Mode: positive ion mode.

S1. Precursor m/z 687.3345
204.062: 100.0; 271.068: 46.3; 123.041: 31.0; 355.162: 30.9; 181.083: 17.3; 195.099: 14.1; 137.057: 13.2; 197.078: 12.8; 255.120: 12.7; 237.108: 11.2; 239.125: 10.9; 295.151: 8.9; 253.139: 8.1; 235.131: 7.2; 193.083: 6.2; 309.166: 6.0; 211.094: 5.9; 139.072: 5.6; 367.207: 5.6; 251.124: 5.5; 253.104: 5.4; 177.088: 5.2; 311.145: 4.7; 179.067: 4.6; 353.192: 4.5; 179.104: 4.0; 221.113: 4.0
Ion formula C36H48N4NaO8+; adduct and structure open. This scan alone may not settle the call. (p = 0.95). Retention 8.7 min.
Peak assignments: 355.162 = C18H24N2NaO4+; 353.192 = C17H30NaO6+; 311.145 = C14H24NaO6+; 309.166 = C15H26NaO5+; 271.068 = C12H12N2NaO4+; 255.120 = C11H20NaO5+; 253.104 = C11H18NaO5+; 251.124 = C12H20NaO4+; 239.125 = C11H20NaO4+; 235.131 = C14H19O3+; 221.113 = C8H17N2O5+; 204.062 = C9H11NNaO3+; 197.078 = C8H14NaO4+; 195.099 = C9H16NaO3+; 193.083 = C9H14NaO3+; 181.083 = C8H14NaO3+; 179.104 = C9H16NaO2+; 179.067 = C8H12NaO3+; 177.088 = C9H14NaO2+; 139.072 = C6H12NaO2+; 137.057 = C6H10NaO2+
Structure candidates for C18H24N2O4 [2M+Na]+, most likely first: Isoxaben, CCC(C)(CC)c1cc(NC(=O)c2c(OC)cccc2OC)on1 30%; not listed 70%

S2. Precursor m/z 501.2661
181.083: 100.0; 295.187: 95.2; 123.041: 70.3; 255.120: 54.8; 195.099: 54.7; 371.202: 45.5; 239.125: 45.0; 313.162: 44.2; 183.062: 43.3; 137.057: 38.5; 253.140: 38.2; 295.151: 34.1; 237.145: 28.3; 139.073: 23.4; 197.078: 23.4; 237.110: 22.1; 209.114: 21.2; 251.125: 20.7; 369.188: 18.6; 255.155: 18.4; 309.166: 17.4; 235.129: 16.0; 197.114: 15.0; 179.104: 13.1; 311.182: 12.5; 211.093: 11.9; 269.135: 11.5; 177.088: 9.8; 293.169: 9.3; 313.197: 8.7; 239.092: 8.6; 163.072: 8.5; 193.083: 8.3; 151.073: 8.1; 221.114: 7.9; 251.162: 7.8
Tentative composition C23H42NaO10+. (p = 0.61). Retention 6.7 min.
Peak assignments: 371.202 = C17H32NaO7+; 369.188 = C17H30NaO7+; 313.197 = C15H30NaO5+; 313.162 = C14H26NaO6+; 311.182 = C15H28NaO5+; 309.166 = C15H26NaO5+; 295.187 = C15H28NaO4+; 295.151 = C14H24NaO5+; 269.135 = C12H22NaO5+; 255.155 = C12H24NaO4+; 255.120 = C11H20NaO5+; 253.140 = C12H22NaO4+; 251.125 = C12H20NaO4+; 239.125 = C11H20NaO4+; 237.145 = C12H22NaO3+; 235.129 = C12H20NaO3+; 221.114 = C11H18NaO3+; 211.093 = C9H16NaO4+; 209.114 = C10H18NaO3+; 197.114 = C9H18NaO3+; 197.078 = C8H14NaO4+; 195.099 = C9H16NaO3+; 193.083 = C9H14NaO3+; 183.062 = C7H12NaO4+; 181.083 = C8H14NaO3+; 179.104 = C9H16NaO2+; 177.088 = C9H14NaO2+; 163.072 = C8H12NaO2+; 151.073 = C7H12NaO2+; 139.073 = C6H12NaO2+; 137.057 = C6H10NaO2+

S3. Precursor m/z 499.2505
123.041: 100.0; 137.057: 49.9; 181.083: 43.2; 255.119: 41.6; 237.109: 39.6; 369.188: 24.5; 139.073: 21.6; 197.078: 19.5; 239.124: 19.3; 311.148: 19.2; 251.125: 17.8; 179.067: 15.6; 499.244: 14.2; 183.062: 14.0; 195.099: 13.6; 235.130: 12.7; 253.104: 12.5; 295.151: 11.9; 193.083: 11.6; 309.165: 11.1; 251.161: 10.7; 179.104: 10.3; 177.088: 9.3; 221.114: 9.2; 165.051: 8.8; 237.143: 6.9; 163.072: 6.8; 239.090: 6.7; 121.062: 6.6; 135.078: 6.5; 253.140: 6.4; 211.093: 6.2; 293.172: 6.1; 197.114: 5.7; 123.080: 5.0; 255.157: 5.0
Tentative composition C23H40NaO10+. Another ion of the same compound would help confirm this. (p = 0.63). Retention 8.4 min.
Peak assignments: 499.244 = C23H40NaO10+ precursor; 369.188 = C17H30NaO7+; 311.148 = C16H23O6+; 295.151 = C14H24NaO5+; 293.172 = C15H26NaO4+; 255.119 = C11H20NaO5+; 253.140 = C12H22NaO4+; 253.104 = C11H18NaO5+; 251.161 = C13H24NaO3+; 251.125 = C12H20NaO4+; 239.124 = C11H20NaO4+; 239.090 = C12H15O5+; 237.109 = C11H18NaO4+; 235.130 = C12H20NaO3+; 221.114 = C11H18NaO3+; 211.093 = C9H16NaO4+; 197.114 = C9H18NaO3+; 197.078 = C8H14NaO4+; 195.099 = C9H16NaO3+; 193.083 = C9H14NaO3+; 183.062 = C7H12NaO4+; 181.083 = C8H14NaO3+; 179.104 = C9H16NaO2+; 179.067 = C8H12NaO3+; 177.088 = C9H14NaO2+; 165.051 = C7H10NaO3+; 163.072 = C8H12NaO2+; 139.073 = C6H12NaO2+; 137.057 = C6H10NaO2+; 135.078 = C7H12NaO+; 123.080 = C8H11O+; 121.062 = C6H10NaO+

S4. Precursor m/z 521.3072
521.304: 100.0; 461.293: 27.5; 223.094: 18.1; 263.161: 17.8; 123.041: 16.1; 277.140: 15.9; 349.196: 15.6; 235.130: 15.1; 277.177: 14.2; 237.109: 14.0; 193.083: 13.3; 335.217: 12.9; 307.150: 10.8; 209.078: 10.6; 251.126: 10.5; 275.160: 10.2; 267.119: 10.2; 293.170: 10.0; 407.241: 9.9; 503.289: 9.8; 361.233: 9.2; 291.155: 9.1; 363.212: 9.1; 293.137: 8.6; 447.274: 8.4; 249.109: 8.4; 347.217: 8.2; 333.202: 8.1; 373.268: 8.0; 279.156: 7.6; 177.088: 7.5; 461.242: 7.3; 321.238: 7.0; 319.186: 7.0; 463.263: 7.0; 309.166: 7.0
No formula scored well. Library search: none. Retention 8.8 min.

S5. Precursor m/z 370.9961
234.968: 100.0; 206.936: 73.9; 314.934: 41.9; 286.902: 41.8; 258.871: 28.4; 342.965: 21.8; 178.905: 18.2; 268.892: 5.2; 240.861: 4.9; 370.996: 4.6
Reads as inorganic or metal-containing ion. (p = 0.80). Retention 7.2 min.

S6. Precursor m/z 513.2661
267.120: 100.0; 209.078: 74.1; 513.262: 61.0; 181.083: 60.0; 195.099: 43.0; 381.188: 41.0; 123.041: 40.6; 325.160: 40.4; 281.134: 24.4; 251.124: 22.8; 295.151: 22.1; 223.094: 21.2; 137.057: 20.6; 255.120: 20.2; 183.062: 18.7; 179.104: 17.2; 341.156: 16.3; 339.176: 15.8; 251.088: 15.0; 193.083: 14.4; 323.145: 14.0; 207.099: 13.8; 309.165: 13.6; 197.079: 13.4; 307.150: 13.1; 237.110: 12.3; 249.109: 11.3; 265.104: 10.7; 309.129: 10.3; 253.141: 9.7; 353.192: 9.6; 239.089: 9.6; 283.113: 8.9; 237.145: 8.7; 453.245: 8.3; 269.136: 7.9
Ion C24H42NaO10+, likely [M+Na]+ of C24H42O10; structure open. (p = 0.75). Retention 5.8 min.
Peak assignments: 513.262 = C24H42NaO10+ precursor; 453.245 = C22H38NaO8+ (C2H4O2 lost); 381.188 = C18H30NaO7+; 353.192 = C17H30NaO6+; 341.156 = C15H26NaO7+; 339.176 = C16H28NaO6+; 325.160 = C15H26NaO6+; 323.145 = C15H24NaO6+; 309.129 = C14H22NaO6+; 307.150 = C15H24NaO5+; 295.151 = C14H24NaO5+; 281.134 = C13H22NaO5+; 269.136 = C12H22NaO5+; 267.120 = C12H20NaO5+; 265.104 = C12H18NaO5+; 255.120 = C11H20NaO5+; 253.141 = C12H22NaO4+; 251.124 = C12H20NaO4+; 251.088 = C11H16NaO5+; 249.109 = C12H18NaO4+; 239.089 = C10H16NaO5+; 237.145 = C12H22NaO3+; 237.110 = C11H18NaO4+; 223.094 = C10H16NaO4+; 209.078 = C9H14NaO4+; 207.099 = C10H16NaO3+; 197.079 = C8H14NaO4+; 195.099 = C9H16NaO3+; 193.083 = C9H14NaO3+; 183.062 = C7H12NaO4+; 181.083 = C8H14NaO3+; 179.104 = C9H16NaO2+; 137.057 = C6H10NaO2+

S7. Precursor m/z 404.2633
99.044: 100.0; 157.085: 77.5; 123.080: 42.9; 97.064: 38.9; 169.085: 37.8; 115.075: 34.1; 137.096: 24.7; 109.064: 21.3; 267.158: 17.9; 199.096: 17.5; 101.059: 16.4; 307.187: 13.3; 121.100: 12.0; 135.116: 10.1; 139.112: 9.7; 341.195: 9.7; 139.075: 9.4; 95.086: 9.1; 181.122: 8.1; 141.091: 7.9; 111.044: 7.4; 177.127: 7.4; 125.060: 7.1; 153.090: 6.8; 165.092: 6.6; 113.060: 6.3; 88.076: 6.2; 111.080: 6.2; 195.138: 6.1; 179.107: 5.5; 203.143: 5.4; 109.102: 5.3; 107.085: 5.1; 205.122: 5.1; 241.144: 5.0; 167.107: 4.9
Tentative composition C20H38NO7+. (p = 0.61). Retention 6.0 min.
Peak assignments: 341.195 = C18H29O6+ (C2H9NO lost); 205.122 = C13H17O2+; 203.143 = C14H19O+; 199.096 = C10H15O4+; 195.138 = C12H19O2+; 181.122 = C11H17O2+; 179.107 = C11H15O2+; 177.127 = C12H17O+; 169.085 = C9H13O3+; 157.085 = C8H13O3+; 153.090 = C9H13O2+; 141.091 = C8H13O2+; 139.112 = C9H15O+; 139.075 = C8H11O2+; 137.096 = C9H13O+; 135.116 = C10H15+; 125.060 = C7H9O2+; 123.080 = C8H11O+; 121.100 = C9H13+; 115.075 = C6H11O2+; 113.060 = C6H9O2+; 111.080 = C7H11O+; 111.044 = C6H7O2+; 109.102 = C8H13+; 109.064 = C7H9O+; 107.085 = C8H11+; 101.059 = C5H9O2+; 99.044 = C5H7O2+; 97.064 = C6H9O+; 95.086 = C7H11+

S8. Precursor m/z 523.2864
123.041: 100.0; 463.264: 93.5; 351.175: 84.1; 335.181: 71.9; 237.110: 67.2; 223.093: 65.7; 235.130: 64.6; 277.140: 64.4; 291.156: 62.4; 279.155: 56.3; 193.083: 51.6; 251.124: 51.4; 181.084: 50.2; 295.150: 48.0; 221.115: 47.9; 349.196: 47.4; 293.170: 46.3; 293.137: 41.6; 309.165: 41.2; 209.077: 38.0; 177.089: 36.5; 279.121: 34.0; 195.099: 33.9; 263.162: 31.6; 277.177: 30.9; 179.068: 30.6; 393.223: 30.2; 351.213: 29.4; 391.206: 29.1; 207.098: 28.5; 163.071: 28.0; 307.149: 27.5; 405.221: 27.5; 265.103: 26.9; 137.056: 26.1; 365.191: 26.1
Ion C26H44NaO9+, likely [M+Na]+ of C26H44O9; structure open. (p = 0.80). Retention 8.2 min.
Peak assignments: 463.264 = C24H40NaO7+ (C2H4O2 lost); 393.223 = C20H34NaO6+; 351.213 = C18H32NaO5+; 335.181 = C17H28NaO5+; 295.150 = C14H24NaO5+; 293.170 = C15H26NaO4+; 293.137 = C16H21O5+; 291.156 = C15H24NaO4+; 279.155 = C14H24NaO4+; 277.177 = C15H26NaO3+; 277.140 = C14H22NaO4+; 265.103 = C12H18NaO5+; 263.162 = C14H24NaO3+; 251.124 = C12H20NaO4+; 237.110 = C11H18NaO4+; 235.130 = C12H20NaO3+; 223.093 = C10H16NaO4+; 221.115 = C11H18NaO3+; 209.077 = C9H14NaO4+; 207.098 = C10H16NaO3+; 195.099 = C9H16NaO3+; 193.083 = C9H14NaO3+; 181.084 = C8H14NaO3+; 179.068 = C8H12NaO3+; 177.089 = C9H14NaO2+; 163.071 = C8H12NaO2+; 137.056 = C6H10NaO2+

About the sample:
Acquired on: LTQ Orbitrap Elite
Sample metadata: material: sea spray aerosol on filter; run type: standard
Title: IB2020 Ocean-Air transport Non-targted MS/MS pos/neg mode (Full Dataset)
